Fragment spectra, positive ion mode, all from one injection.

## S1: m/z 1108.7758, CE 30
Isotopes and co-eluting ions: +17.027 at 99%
252.2686;106 <C17H34N+>
264.2685;1000 <C18H34N+>
282.2792;124 <C18H36NO+>
604.6027;36
Annotation: Tentatively CCCCCCCCCCCCCC=CC(O)C(COC1OC(COC2OC(CO)C(OC3OC(CO)C(O)C(O)C3O)C(O)C2O)C(O)C(O)C1O)NC(=O)CCCCCCCCCCCCCCCCCCCCC or a related isomer (C58H109NO18, [M+H]+). Likely class: Sphingolipids. Observed at 23.6 min.
Candidates for C58H109NO18 [M+H]+, with the chance of each: CCCCCCCCCCCCCC=CC(O)C(COC1OC(CO)C(OC2OC(CO)C(OC3OC(CO)C(O)C(O)C3O)C(O)C2O)C(O)C1O)NC(=O)CCCCCCCCCCCCCCCCCCCCC (0.23); iGb3Cer d18:1/22:0, CCCCCCCCCCCCCC=CC(O)C(COC1OC(CO)C(OC2OC(CO)C(O)C(OC3OC(CO)C(O)C(O)C3O)C2O)C(O)C1O)NC(=O)CCCCCCCCCCCCCCCCCCCCC (0.11); CCCCCCCCCCCCCC=CC(O)C(COC1OC(COC2OC(CO)C(OC3OC(CO)C(O)C(O)C3O)C(O)C2O)C(O)C(O)C1O)NC(=O)CCCCCCCCCCCCCCCCCCCCC (0.04); other (0.62)

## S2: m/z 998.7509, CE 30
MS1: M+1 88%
252.2686;89 <C17H34N+>
264.2686;1000 <C18H34N+>
282.2791;131 <C18H36NO+>
Annotation: Ion C56H104NO13+, likely [M+H]+ of C56H103NO13; structure open. Likely class: Sphingolipids. Observed at 23.6 min.

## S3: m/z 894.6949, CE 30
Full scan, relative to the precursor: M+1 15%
86.0971;76 <C5H12N+>
97.2566;33
125.0001;32
184.0735;1000 <C5H15NO4P+>
Annotation: Ion C52H97NO8P+, likely [M+H]+ of C52H96NO8P; structure open. Likely class: Glycerophospholipids. Observed at 23.6 min.

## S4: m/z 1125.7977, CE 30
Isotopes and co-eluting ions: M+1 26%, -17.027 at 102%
252.2686;108 <C17H34N+>
264.2686;1000 <C18H34N+>
282.2793;113 <C18H36NO+>
604.6027;66
Annotation: Ion C58H113N2O18+, likely [M+NH4]+ of C58H109NO18; structure open. Likely class: Sphingolipids. Observed at 23.6 min.
Candidates for C58H109NO18 [M+NH4]+, with the chance of each: CCCCCCCCCCCCCC=CC(O)C(COC1OC(CO)C(OC2OC(CO)C(OC3OC(CO)C(O)C(O)C3O)C(O)C2O)C(O)C1O)NC(=O)CCCCCCCCCCCCCCCCCCCCC (0.06); iGb3Cer d18:1/22:0, CCCCCCCCCCCCCC=CC(O)C(COC1OC(CO)C(OC2OC(CO)C(O)C(OC3OC(CO)C(O)C(O)C3O)C2O)C(O)C1O)NC(=O)CCCCCCCCCCCCCCCCCCCCC (0.04); other (0.90)

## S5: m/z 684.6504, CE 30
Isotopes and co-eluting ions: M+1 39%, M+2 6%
85.1018;141 <C6H13+>
102.1282;1000
Annotation: Tentative composition C42H86NO5+. Observed at 23.8 min.

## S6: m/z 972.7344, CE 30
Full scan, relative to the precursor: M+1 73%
250.2529;116 <C17H32N+>
252.2685;58 <C17H34N+>
262.2529;1000 <C18H32N+>
264.2685;578 <C18H34N+>
280.2635;142 <C18H34NO+>
282.2792;80 <C18H36NO+>
Annotation: A weak lead: Hex2Cer 42:2;O2, C54H101NO13, [M+H]+. Observed at 23.9 min.

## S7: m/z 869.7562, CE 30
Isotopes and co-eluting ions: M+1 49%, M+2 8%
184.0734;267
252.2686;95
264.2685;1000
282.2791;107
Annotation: Tentative composition C54H102NaO6+. This spectrum alone may not be enough to confirm it. Much of the strong signal is not assigned to this ion. Observed at 23.9 min.

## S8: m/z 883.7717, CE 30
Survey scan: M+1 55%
184.0735;205 <C9H12O4+•>
252.2686;87 <C17H34N+>
264.2686;1000 <C18H34N+>
282.2793;128 <C18H36NO+>
Annotation: Ion C52H103N2O8+, likely [M+NH4]+ of C52H99NO8; structure open. Observed at 23.9 min.

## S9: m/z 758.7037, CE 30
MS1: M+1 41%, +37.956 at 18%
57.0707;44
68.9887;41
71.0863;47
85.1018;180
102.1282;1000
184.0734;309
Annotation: Fragments with one fitting formula: 102.1282 C6H16N+, 85.1018 C6H13+. No confident formula. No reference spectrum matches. Observed at 23.9 min.

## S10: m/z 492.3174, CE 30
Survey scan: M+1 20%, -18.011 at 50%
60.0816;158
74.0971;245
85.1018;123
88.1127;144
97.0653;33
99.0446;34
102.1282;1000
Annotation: Fragments with one fitting formula: 102.1282 C6H16N+, 88.1127 C5H14N+, 85.1018 C6H13+, 74.0971 C4H12N+, 60.0816 C3H10N+. Ranked ion formulas (unconfirmed): C24H46NO9+ 0.88. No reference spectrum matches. Observed at 23.9 min.

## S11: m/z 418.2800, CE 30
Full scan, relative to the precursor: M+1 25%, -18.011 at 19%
60.0816;101
74.0972;163
85.1018;88 <C6H13+>
88.1127;125
102.1282;1000
Annotation: Tentative composition C21H40NO7+. This spectrum alone may not be enough to confirm it. Observed at 24.0 min.

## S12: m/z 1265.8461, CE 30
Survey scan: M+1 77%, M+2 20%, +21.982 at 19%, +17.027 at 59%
252.2686;99 <C17H34N+>
264.2685;1000 <C18H34N+>
274.0921;66 <C11H16NO7+>
282.2791;131 <C18H36NO+>
632.6341;31
Annotation: Tentatively GM3 d18:1/24:0, CCCCCCCCCCCCCC=CC(O)C(COC1OC(CO)C(OC2OC(CO)C(O)C(OC3(C(=O)O)CC(O)C(NC(C)=O)C(C(O)C(O)CO)O3)C2O)C(O)C1O)NC(=O)CCCCCCCCCCCCCCCCCCCCCCC or a related isomer (C65H120N2O21, [M+H]+). Likely class: Sphingolipids. Observed at 24.1 min.
Candidates for C65H120N2O21 [M+H]+, with the chance of each: GM3 d18:1/24:0, CCCCCCCCCCCCCC=CC(O)C(COC1OC(CO)C(OC2OC(CO)C(O)C(OC3(C(=O)O)CC(O)C(NC(C)=O)C(C(O)C(O)CO)O3)C2O)C(O)C1O)NC(=O)CCCCCCCCCCCCCCCCCCCCCCC (0.63); other (0.37)

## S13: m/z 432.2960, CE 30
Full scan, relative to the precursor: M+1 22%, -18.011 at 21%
60.0816;165
74.0971;292
85.1018;98 <C6H13+>
88.1127;1000
97.0652;31
102.1282;998
Annotation: Tentative composition C22H42NO7+. Observed at 24.1 min.

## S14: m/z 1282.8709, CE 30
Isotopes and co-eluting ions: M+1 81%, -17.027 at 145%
252.2686;95 <C17H34N+>
264.2686;1000 <C18H34N+>
274.0923;96 <C11H16NO7+>
282.2792;144 <C18H36NO+>
614.6241;33
632.6340;65
Annotation: Tentatively GM3 d18:1/24:0, CCCCCCCCCCCCCC=CC(O)C(COC1OC(CO)C(OC2OC(CO)C(O)C(OC3(C(=O)O)CC(O)C(NC(C)=O)C(C(O)C(O)CO)O3)C2O)C(O)C1O)NC(=O)CCCCCCCCCCCCCCCCCCCCCCC or a related isomer (C65H120N2O21, [M+NH4]+). Likely class: Sphingolipids. Observed at 24.2 min.
Candidates for C65H120N2O21 [M+NH4]+, with the chance of each: GM3 d18:1/24:0, CCCCCCCCCCCCCC=CC(O)C(COC1OC(CO)C(OC2OC(CO)C(O)C(OC3(C(=O)O)CC(O)C(NC(C)=O)C(C(O)C(O)CO)O3)C2O)C(O)C1O)NC(=O)CCCCCCCCCCCCCCCCCCCCCCC (0.19); other (0.81)

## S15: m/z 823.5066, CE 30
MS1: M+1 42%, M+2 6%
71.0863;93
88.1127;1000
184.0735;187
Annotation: Fragments with one fitting formula: 88.1127 C5H14N+, 71.0863 C5H11+. No confident formula. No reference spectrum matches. Observed at 24.3 min.

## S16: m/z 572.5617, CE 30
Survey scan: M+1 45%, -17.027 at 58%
57.0344;260 <C3H5O+>
57.0707;611 <C4H9+>
69.0706;82 <C5H9+>
71.0863;602 <C5H11+>
74.0971;33
75.0448;106 <C3H7O2+>
81.0705;102 <C6H9+>
83.0861;75 <C6H11+>
85.1018;473 <C6H13+>
88.1127;92
95.0860;102 <C7H11+>
97.1016;104 <C7H13+>
99.1172;31
102.1282;151
109.1014;81 <C8H13+>
123.1170;78 <C9H15+>
257.2462;55
313.2736;1000 <C19H37O3+>
Annotation: Ion C35H74NO4+, likely [M+NH4]+ of C35H70O4; structure open. Likely class: Glycerolipids. Observed at 24.3 min.

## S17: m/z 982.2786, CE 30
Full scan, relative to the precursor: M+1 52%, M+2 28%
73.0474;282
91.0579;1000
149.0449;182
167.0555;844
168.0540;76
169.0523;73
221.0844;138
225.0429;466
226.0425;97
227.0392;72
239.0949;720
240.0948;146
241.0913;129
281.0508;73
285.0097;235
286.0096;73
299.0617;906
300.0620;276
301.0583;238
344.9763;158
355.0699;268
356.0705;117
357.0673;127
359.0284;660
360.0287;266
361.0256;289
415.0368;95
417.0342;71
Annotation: Reads as siloxane background ion. Observed at 24.3 min.

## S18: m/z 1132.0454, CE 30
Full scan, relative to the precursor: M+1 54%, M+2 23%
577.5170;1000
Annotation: Composition C70H140NaO8+; not identified further. Another ion of the same compound would help confirm this. Much of the strong signal is not assigned to this ion. Observed at 24.5 min.

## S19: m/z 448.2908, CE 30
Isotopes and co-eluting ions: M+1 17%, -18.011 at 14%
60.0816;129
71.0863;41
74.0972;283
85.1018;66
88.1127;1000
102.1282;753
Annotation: Ranked ion formulas (unconfirmed): C22H42NO8+ 0.87. Under C22H42NO8+: fragment formulas: 85.1018 C6H13+, 71.0863 C5H11+. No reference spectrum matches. Observed at 24.5 min.

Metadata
Sample origin: Homo sapiens
Acquired on: Thermo Q Exactive Orbitrap
Run details: extract: methanol/MTBE/water lipid extraction (upper MTBE phase); strain: MiaPaCa-2; material: pancreatic cancer cells; chromatography: Reversed phase; Cadenza CD-C18 HPLC column (3.0 μm) 2.0 mm i.d. x 150 mm length (Imtakt, CD025)
Dataset: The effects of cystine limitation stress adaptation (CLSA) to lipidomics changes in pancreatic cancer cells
